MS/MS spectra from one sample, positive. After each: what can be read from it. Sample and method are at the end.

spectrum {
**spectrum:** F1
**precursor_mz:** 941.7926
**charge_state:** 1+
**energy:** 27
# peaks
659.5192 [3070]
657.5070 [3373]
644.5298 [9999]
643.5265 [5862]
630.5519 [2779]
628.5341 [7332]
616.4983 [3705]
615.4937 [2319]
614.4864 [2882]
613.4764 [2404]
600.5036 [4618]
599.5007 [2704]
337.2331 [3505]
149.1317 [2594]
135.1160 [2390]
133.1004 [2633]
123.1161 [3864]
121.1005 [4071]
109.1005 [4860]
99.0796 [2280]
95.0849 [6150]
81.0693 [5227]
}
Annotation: Ion formula probably C58H105N2O7+. Another ion of the same compound would help confirm this. Confidence 0.66. It comes off at 13.9 min.
Fragment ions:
  81.0693 = C6H9+
  95.0849 = C7H11+
  99.0796 = C6H11O+
  109.1005 = C8H13+
  121.1005 = C9H13+
  123.1161 = C9H15+
  133.1004 = C10H13+
  135.1160 = C10H15+
  149.1317 = C11H17+
  657.5070 = C41H69O6+
  659.5192 = C41H71O6+

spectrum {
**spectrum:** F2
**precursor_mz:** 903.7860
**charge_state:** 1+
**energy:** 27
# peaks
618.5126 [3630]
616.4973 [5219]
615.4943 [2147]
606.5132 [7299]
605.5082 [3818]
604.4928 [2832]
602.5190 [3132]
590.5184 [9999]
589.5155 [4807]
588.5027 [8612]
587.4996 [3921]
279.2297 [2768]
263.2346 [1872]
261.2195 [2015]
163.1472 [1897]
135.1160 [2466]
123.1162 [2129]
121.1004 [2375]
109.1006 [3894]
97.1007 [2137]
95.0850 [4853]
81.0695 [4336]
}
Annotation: Ion formula probably C55H103N2O7+. Another ion of the same compound would help confirm this. Confidence 0.66. It comes off at 13.9 min.
Fragment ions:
  81.0695 = C6H9+
  95.0850 = C7H11+
  97.1007 = C7H13+
  109.1006 = C8H13+
  121.1004 = C9H13+
  123.1162 = C9H15+
  135.1160 = C10H15+
  163.1472 = C12H19+
  261.2195 = C18H29O+
  279.2297 = C18H31O2+
  604.4928 = C37H66NO5+

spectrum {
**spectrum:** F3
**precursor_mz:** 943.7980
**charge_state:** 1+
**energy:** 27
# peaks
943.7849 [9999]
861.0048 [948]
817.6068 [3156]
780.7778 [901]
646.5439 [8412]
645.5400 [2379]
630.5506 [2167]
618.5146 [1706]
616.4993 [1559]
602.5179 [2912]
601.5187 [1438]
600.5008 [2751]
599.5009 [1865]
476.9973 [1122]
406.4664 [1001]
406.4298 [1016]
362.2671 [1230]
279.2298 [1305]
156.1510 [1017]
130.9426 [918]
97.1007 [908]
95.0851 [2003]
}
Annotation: Low-mass fragments fit 97.1007 C7H13+. No confident formula. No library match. It comes off at 13.9 min.

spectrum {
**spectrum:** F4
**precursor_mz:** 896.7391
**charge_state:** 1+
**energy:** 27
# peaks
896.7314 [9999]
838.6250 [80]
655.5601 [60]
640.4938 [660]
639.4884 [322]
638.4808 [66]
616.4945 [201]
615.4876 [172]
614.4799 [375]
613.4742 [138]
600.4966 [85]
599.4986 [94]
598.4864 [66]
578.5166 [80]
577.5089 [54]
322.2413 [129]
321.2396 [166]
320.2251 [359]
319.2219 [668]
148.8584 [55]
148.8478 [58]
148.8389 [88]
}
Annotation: Ion formula probably C55H100NaO7+. It comes off at 13.9 min.

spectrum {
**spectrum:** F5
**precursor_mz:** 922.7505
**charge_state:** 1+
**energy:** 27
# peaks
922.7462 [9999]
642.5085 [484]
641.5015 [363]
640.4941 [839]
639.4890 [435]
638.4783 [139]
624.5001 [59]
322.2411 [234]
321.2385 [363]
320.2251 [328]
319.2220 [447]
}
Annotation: Ion formula probably C57H102NaO7+. It comes off at 13.9 min.

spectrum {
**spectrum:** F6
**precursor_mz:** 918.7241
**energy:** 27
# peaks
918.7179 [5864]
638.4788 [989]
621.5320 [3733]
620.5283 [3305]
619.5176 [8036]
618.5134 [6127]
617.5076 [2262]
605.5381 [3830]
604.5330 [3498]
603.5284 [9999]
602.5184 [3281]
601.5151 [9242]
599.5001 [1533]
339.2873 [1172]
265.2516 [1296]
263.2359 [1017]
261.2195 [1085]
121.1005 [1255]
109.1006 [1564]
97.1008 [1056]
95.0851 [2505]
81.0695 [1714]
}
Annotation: Low-mass fragments fit 97.1008 C7H13+. No confident formula. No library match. The spectrum may be mixed. It comes off at 13.9 min.

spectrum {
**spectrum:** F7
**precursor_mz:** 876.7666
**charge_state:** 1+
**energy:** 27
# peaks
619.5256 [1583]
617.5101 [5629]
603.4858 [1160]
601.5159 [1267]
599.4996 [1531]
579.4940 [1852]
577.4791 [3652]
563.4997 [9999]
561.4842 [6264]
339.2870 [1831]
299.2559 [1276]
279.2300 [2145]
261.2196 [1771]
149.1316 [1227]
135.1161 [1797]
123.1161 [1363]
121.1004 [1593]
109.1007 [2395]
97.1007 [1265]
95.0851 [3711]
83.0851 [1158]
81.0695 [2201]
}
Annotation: Ion formula probably C54H102NO7+. It comes off at 13.9 min.
Fragment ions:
  81.0695 = C6H9+
  83.0851 = C6H11+
  95.0851 = C7H11+
  97.1007 = C7H13+
  109.1007 = C8H13+
  121.1004 = C9H13+
  123.1161 = C9H15+
  135.1161 = C10H15+
  149.1316 = C11H17+
  261.2196 = C18H29O+
  279.2300 = C18H31O2+
  299.2559 = C18H35O3+
  339.2870 = C21H39O3+
  561.4842 = C36H65O4+
  563.4997 = C36H67O4+
  577.4791 = C36H65O5+
  579.4940 = C36H67O5+
  601.5159 = C39H69O4+
  617.5101 = C39H69O5+
  619.5256 = C39H71O5+

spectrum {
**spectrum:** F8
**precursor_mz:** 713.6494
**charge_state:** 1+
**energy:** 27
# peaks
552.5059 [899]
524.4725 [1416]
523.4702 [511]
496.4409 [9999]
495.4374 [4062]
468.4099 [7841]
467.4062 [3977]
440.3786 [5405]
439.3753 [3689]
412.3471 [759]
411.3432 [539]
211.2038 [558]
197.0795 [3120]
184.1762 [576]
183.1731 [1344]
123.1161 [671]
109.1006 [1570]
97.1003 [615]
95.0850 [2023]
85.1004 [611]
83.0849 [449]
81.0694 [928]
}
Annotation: Ion formula probably C43H86NO6+. It comes off at 13.9 min.

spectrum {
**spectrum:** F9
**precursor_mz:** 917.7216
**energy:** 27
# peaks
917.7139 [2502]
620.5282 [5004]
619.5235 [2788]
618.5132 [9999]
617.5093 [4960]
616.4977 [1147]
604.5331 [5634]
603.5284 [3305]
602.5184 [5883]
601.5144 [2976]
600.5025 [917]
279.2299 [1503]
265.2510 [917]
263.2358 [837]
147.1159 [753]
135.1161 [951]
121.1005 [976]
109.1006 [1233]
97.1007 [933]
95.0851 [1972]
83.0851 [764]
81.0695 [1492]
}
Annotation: Ion formula probably C57H98NaO7+. The spectrum may be mixed. It comes off at 13.9 min.
Fragment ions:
  81.0695 = C6H9+
  83.0851 = C6H11+
  95.0851 = C7H11+
  97.1007 = C7H13+
  109.1006 = C8H13+
  121.1005 = C9H13+
  135.1161 = C10H15+
  147.1159 = C11H15+
  917.7139 = C57H98NaO7+ precursor

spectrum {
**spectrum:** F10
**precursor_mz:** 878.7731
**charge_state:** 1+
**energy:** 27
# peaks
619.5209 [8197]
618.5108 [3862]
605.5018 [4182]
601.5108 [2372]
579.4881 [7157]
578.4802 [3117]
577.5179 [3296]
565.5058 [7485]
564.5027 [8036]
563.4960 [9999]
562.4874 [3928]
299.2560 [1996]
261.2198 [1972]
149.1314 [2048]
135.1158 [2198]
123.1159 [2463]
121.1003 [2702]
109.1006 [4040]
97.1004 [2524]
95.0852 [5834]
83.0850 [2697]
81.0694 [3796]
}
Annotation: Ion formula probably C54H104NO7+. A better scan would help confirm this. Confidence 0.82. It comes off at 13.9 min.
Fragment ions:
  81.0694 = C6H9+
  83.0850 = C6H11+
  95.0852 = C7H11+
  97.1004 = C7H13+
  109.1006 = C8H13+
  121.1003 = C9H13+
  123.1159 = C9H15+
  135.1158 = C10H15+
  149.1314 = C11H17+
  261.2198 = C18H29O+
  299.2560 = C18H35O3+
  563.4960 = C36H67O4+
  577.5179 = C37H69O4+
  578.4802 = C35H64NO5+
  619.5209 = C39H71O5+

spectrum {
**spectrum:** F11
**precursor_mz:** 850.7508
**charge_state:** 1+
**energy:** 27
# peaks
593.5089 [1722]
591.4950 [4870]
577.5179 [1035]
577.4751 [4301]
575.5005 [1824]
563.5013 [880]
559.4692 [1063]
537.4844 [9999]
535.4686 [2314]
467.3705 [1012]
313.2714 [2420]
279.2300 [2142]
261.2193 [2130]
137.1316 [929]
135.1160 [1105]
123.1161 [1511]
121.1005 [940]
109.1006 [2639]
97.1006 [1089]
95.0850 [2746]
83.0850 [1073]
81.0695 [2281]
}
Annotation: Ion formula probably C52H100NO7+. It comes off at 13.9 min.
Fragment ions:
  81.0695 = C6H9+
  83.0850 = C6H11+
  95.0850 = C7H11+
  97.1006 = C7H13+
  109.1006 = C8H13+
  121.1005 = C9H13+
  123.1161 = C9H15+
  135.1160 = C10H15+
  137.1316 = C10H17+
  261.2193 = C18H29O+
  279.2300 = C18H31O2+
  313.2714 = C19H37O3+
  467.3705 = C28H51O5+
  535.4686 = C34H63O4+
  537.4844 = C34H65O4+
  563.5013 = C36H67O4+
  575.5005 = C37H67O4+
  577.4751 = C36H65O5+
  577.5179 = C37H69O4+
  591.4950 = C37H67O5+
  593.5089 = C37H69O5+

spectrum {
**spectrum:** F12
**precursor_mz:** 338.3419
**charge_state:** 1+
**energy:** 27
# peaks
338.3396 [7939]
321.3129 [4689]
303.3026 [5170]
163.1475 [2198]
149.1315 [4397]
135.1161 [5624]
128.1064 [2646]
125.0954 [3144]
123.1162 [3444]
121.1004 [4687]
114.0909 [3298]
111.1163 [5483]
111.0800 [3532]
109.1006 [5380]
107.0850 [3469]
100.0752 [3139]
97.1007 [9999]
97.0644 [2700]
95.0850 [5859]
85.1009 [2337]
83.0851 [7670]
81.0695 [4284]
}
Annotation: C22H44NO+; most likely C22H43NO as [M+H]+. No structure assigned. Confidence 0.96. It comes off at 13.9 min.
Fragment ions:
  81.0695 = C6H9+
  83.0851 = C6H11+
  85.1009 = C6H13+
  95.0850 = C7H11+
  97.0644 = C6H9O+
  97.1007 = C7H13+
  100.0752 = C5H10NO+
  107.0850 = C8H11+
  109.1006 = C8H13+
  111.0800 = C7H11O+
  111.1163 = C8H15+
  114.0909 = C6H12NO+
  121.1004 = C9H13+
  123.1162 = C9H15+
  125.0954 = C8H13O+
  128.1064 = C7H14NO+
  135.1161 = C10H15+
  149.1315 = C11H17+
  163.1475 = C12H19+
  303.3026 = C22H39+
  321.3129 = C22H41O+
  338.3396 = C22H44NO+ precursor

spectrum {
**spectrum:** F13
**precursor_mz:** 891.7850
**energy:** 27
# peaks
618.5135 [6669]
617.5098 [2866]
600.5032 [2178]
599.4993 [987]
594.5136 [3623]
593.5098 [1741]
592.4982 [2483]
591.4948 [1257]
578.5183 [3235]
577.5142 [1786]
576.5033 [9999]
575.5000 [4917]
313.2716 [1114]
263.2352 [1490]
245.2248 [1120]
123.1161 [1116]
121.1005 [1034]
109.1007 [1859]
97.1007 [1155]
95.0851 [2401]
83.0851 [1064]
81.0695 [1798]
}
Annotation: Ion formula probably C55H104NO7+. It comes off at 13.9 min.

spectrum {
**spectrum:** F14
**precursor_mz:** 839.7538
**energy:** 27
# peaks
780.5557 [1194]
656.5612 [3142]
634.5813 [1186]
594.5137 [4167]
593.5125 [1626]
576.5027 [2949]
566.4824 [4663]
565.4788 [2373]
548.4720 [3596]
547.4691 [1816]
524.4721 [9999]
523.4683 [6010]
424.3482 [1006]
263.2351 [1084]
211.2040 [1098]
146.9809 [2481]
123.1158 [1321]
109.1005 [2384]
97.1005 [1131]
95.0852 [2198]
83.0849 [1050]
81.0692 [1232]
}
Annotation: Ion formula probably C51H100NO7+. Likely class: Glycerolipids. What was isolated is the M+1 isotope of that ion. Confidence 0.90. The spectrum may be mixed. It comes off at 14.0 min.

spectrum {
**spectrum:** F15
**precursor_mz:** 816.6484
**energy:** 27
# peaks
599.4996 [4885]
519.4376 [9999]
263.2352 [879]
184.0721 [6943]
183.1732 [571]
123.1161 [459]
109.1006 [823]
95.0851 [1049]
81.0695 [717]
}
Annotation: C46H91NO8P+; most likely C46H90NO8P as [M+H]+. No structure assigned. A better scan would help confirm this. Confidence 0.92. The spectrum may be mixed. It comes off at 14.0 min.
Fragment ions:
  81.0695 = C6H9+
  95.0851 = C7H11+
  109.1006 = C8H13+
  123.1161 = C9H15+
  183.1732 = C12H23O+
  184.0721 = C5H15NO4P+
  263.2352 = C18H31O+
  519.4376 = C33H59O4+

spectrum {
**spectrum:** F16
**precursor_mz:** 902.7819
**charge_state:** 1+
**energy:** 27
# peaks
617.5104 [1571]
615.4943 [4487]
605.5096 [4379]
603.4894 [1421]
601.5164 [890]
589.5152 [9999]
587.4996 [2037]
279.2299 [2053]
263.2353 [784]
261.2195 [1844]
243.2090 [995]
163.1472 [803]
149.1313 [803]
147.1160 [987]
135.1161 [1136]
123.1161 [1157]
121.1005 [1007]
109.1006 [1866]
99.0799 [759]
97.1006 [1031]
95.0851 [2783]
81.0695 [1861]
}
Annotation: Ion formula probably C56H104NO7+. It comes off at 14.0 min.
Fragment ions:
  81.0695 = C6H9+
  95.0851 = C7H11+
  97.1006 = C7H13+
  99.0799 = C6H11O+
  109.1006 = C8H13+
  121.1005 = C9H13+
  123.1161 = C9H15+
  135.1161 = C10H15+
  147.1160 = C11H15+
  149.1313 = C11H17+
  163.1472 = C12H19+
  243.2090 = C18H27+
  261.2195 = C18H29O+
  263.2353 = C18H31O+
  279.2299 = C18H31O2+
  587.4996 = C38H67O4+
  589.5152 = C38H69O4+
  601.5164 = C39H69O4+
  603.4894 = C38H67O5+
  605.5096 = C38H69O5+
  615.4943 = C39H67O5+
  617.5104 = C39H69O5+

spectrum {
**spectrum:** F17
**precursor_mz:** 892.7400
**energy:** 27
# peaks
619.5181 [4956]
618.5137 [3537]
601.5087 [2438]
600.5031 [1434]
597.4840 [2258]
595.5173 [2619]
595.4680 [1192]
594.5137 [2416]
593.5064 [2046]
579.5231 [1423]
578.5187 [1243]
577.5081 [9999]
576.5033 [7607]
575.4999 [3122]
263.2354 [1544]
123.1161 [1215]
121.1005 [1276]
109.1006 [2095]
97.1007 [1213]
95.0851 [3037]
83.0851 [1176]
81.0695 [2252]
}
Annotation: Ion formula probably C57H98NO6+. Confidence 0.79. The spectrum may be mixed. It comes off at 14.0 min.
Fragment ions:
  81.0695 = C6H9+
  83.0851 = C6H11+
  95.0851 = C7H11+
  97.1007 = C7H13+
  109.1006 = C8H13+
  121.1005 = C9H13+
  123.1161 = C9H15+
  263.2354 = C18H31O+
  575.4999 = C37H67O4+
  593.5064 = C37H69O5+
  595.4680 = C39H63O4+
  597.4840 = C39H65O4+
  601.5087 = C39H69O4+
  618.5137 = C42H68NO2+

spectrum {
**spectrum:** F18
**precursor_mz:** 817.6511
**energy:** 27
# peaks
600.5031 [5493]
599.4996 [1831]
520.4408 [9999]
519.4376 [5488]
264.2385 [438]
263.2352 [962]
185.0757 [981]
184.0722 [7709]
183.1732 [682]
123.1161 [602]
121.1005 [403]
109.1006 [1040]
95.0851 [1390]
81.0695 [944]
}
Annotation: A weak lead: PC 38:1, C46H90NO8P, [M+H]+. What was isolated is the M+1 isotope of that ion. Confidence 0.64. The spectrum may be mixed. It comes off at 14.0 min.

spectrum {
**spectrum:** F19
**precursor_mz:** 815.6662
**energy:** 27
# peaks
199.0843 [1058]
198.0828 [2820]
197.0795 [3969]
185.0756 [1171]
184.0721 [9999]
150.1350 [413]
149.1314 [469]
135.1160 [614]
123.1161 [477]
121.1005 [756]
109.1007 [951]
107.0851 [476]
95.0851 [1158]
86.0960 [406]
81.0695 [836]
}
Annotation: A weak lead: PC O-38:3, C46H88NO7P, [M+NH4]+. Another ion of the same compound would help confirm this. Confidence 0.55. It comes off at 14.0 min.
Fragment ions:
  81.0695 = C6H9+
  86.0960 = C5H12N+
  95.0851 = C7H11+
  107.0851 = C8H11+
  109.1007 = C8H13+
  121.1005 = C9H13+
  123.1161 = C9H15+
  135.1160 = C10H15+
  149.1314 = C11H17+
  184.0721 = C5H15NO4P+
  197.0795 = C10H13O4+

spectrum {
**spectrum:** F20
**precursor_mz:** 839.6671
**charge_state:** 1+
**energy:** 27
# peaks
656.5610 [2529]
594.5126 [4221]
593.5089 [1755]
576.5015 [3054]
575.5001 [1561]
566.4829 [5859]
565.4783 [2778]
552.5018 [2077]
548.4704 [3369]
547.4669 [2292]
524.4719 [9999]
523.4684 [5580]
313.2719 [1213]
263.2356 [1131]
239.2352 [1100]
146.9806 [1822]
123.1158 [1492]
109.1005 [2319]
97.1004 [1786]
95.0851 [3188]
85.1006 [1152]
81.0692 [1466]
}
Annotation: Low-mass fragments fit 97.1004 C7H13+, 85.1006 C6H13+. No confident formula. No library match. It comes off at 14.0 min.

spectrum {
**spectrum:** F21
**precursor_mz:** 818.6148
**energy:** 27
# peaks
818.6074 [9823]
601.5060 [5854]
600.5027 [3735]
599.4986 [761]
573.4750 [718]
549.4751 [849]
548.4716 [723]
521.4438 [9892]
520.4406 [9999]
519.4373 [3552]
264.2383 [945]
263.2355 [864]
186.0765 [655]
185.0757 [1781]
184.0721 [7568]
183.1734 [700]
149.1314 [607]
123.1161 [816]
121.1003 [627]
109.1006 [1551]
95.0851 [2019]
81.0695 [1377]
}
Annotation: Ion formula probably C48H85NO7P+. A better scan would help confirm this. Confidence 0.78. The spectrum may be mixed. It comes off at 14.0 min.
Fragment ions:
  81.0695 = C6H9+
  95.0851 = C7H11+
  109.1006 = C8H13+
  121.1003 = C9H13+
  123.1161 = C9H15+
  149.1314 = C11H17+
  183.1734 = C12H23O+
  184.0721 = C5H15NO4P+
  263.2355 = C18H31O+
  519.4373 = C33H59O4+
  520.4406 = C29H63NO4P+
  548.4716 = C31H67NO4P+
  600.5027 = C35H71NO4P+
  818.6074 = C48H85NO7P+ precursor

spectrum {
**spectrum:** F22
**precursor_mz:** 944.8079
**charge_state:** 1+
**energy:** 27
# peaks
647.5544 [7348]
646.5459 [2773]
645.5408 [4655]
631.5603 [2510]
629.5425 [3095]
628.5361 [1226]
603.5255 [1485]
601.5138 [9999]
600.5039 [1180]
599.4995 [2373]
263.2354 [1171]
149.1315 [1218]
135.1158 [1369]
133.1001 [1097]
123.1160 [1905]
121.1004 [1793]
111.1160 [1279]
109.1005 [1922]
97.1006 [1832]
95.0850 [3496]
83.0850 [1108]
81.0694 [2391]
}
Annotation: Low-mass fragments fit 111.1160 C8H15+, 97.1006 C7H13+, 83.0850 C6H11+. No confident formula. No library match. It comes off at 14.0 min.

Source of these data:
Organism or sample type: Helicoverpa armigera
MS platform: Thermo Fusion Tribrid Orbitrap
Material: whole larvae
Method: positive mode
Medium: artificial diet
Treatment: artificial diet (control)
Time: mid response (12-24 h)
Sample metadata: sample source: Mid
Title: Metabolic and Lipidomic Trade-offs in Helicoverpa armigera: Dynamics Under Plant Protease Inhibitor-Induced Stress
